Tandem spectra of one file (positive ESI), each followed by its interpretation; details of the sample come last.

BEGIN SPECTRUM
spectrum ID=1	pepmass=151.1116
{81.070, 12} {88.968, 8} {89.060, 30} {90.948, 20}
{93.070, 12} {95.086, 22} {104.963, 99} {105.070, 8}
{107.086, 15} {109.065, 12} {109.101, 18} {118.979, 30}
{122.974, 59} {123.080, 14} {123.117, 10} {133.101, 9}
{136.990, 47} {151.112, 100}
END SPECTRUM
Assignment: Best ion formula, uncertain: C10H15O+. Much of the strong signal is not assigned to this ion. RT = 16.3 min

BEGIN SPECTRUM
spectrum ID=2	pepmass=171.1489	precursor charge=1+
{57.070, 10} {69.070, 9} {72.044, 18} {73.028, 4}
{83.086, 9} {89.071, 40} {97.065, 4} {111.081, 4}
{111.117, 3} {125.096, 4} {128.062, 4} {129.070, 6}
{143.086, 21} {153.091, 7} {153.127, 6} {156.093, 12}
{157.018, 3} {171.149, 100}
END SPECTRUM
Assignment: [M+H]+ of C9H18N2O; a weak lead is 3-Cyclohexyl-1,1-dimethylurea, CN(C)C(=O)NC1CCCCC1 or something close to it. (p = 0.51). RT = 16.3 min.
Peaks:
- m/z 171.149 C9H19N2O+ (precursor)
- m/z 125.096 C8H13O+
- m/z 111.117 C8H15+
- m/z 111.081 C7H11O+
- m/z 97.065 C6H9O+
- m/z 89.071 C3H9N2O+
- m/z 83.086 C6H11+
- m/z 72.044 C3H6NO+
- m/z 69.070 C5H9+
- m/z 57.070 C4H9+
Candidates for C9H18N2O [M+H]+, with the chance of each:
- 3-Cyclohexyl-1,1-dimethylurea, CN(C)C(=O)NC1CCCCC1 32%
- none of these 68%

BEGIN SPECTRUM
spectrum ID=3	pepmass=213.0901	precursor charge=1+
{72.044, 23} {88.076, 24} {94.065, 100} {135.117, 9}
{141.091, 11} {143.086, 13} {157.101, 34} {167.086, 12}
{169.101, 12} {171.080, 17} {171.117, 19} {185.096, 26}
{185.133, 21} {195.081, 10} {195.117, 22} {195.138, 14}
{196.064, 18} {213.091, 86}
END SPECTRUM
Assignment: Best ion formula, uncertain: C14H13O2+. A better scan would help confirm this. RT = 16.3 min

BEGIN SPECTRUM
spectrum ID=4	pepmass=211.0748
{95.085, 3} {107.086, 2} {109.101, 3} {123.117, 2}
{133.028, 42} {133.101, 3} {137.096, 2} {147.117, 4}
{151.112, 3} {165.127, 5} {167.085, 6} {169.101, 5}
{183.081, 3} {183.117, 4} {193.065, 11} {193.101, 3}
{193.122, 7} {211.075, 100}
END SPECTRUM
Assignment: [M+H]+ of C14H10O2; a weak lead is 3 - Phenylphthalide, O=C1OC(c2ccccc2)c2ccccc21 or something close to it. (p = 0.51). RT = 16.3 min.
Peaks:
- m/z 211.075 C14H11O2+ (precursor)
- m/z 193.065 C14H9O+
- m/z 183.081 C13H11O+
- m/z 167.085 C13H11+
- m/z 133.028 C8H5O2+
Candidates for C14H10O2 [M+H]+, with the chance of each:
- 3 - Phenylphthalide, O=C1OC(c2ccccc2)c2ccccc21 41%
- none of these 59%

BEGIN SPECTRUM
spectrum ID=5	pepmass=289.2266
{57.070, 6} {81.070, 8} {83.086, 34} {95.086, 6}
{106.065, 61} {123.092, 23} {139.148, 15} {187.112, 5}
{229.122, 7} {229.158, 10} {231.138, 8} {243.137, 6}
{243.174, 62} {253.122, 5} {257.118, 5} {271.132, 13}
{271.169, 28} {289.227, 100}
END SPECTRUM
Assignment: Best ion formula, uncertain: C18H29N2O+. (p = 0.68). RT = 16.3 min.
Peaks:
- m/z 289.227 C18H29N2O+ (precursor)
- m/z 243.174 C17H23O+
- m/z 229.158 C16H21O+
- m/z 187.112 C13H15O+
- m/z 139.148 C10H19+
- m/z 123.092 C7H11N2+
- m/z 106.065 C7H8N+
- m/z 95.086 C7H11+
- m/z 83.086 C6H11+
- m/z 81.070 C6H9+
- m/z 57.070 C4H9+
Candidates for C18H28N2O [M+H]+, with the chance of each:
- CC1CCC(C(C)C)C(C(=O)NCCc2ccccn2)C1 43%
- none of these 57%

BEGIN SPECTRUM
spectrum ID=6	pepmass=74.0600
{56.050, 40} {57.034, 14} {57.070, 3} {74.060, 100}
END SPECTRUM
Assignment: Best ion formula, uncertain: C3H8NO+. (p = 0.89). RT = 16.3 min.
Peaks:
- m/z 74.060 C3H8NO+ (precursor)
- m/z 57.034 C3H5O+
- m/z 56.050 C3H6N+
Candidates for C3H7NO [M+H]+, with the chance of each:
- 2-aminoprop-2-en-1-ol, C=C(N)CO 15%
- N-Methylacetamide, CNC(C)=O 11%
- Propanamide, CCC(N)=O 9%
- 3-aminoprop-2-en-1-ol, NC=CCO 8%
- Aminoacetone, CC(=O)CN 7%
- none of these 50%

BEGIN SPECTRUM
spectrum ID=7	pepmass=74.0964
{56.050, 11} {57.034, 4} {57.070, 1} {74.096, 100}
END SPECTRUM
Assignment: Best ion formula, uncertain: C4H12N+. May be an in-source fragment. RT = 16.3 min

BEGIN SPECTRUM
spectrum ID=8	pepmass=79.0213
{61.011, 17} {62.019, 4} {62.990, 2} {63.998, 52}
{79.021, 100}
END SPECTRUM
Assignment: [M+H]+ of C2H6OS: Dimethyl sulfoxide, C[S+](C)[O-]. (p = 0.90). RT = 16.3 min.
Peaks:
- m/z 79.021 C2H7OS+ (precursor)
- m/z 61.011 C2H5S+
Candidates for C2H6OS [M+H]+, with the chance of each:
- Dimethyl sulfoxide, C[S+](C)[O-] 90%
- none of these 10%

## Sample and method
MS platform: Q Exactive HF
Extract: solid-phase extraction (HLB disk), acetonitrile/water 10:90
Material: river surface water
Setting: river, Luxembourg monitoring
Method: LC-HRMS Q Exactive HF, positive mode
Project: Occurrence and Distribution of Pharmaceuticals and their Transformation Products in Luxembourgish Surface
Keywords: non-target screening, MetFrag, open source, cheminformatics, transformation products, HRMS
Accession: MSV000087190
